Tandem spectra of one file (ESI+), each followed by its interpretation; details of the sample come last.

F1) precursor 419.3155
[57.071 50] <C4H9+>
[71.086 100] <C5H11+>
[85.102 49] <C6H13+>
[149.023 76] <C8H5O3+>
[194.190 4]
ID: C26H43O4+; most likely C26H42O4 as [M+H]+. No structure assigned. (p = 0.98). Eluted at 1.7 min.
Structure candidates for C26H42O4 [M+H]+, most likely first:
- 30% Diisononyl phthalate, CC(C)CCCCCCOC(=O)c1ccccc1C(=O)OCCCCCCC(C)C
- 5% Bis(3,5,5-trimethylhexyl) phthalate, CC(CCOC(=O)c1ccccc1C(=O)OCCC(C)CC(C)(C)C)CC(C)(C)C
- 3% bis(2,4-dimethylheptyl) benzene-1,2-dicarboxylate, CCCC(C)CC(C)COC(=O)c1ccccc1C(=O)OCC(C)CC(C)CCC
- 62% something else

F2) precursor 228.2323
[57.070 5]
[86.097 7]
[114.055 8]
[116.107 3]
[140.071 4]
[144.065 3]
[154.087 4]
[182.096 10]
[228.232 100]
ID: The ion is C14H30NO+. A better scan would help confirm this. Eluted at 1.7 min.

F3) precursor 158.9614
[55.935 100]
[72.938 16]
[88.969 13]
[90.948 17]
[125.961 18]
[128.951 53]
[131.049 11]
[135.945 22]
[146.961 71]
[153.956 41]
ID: Reads as inorganic or metal-containing ion. (p = 0.80). Eluted at 1.8 min.

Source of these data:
Organisms in the study include: Botrytis cinerea, Bacillus subtilis
MS platform: Q Exactive HF
Method: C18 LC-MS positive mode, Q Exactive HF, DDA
Project: Botrytis-Bacillus - Interaction
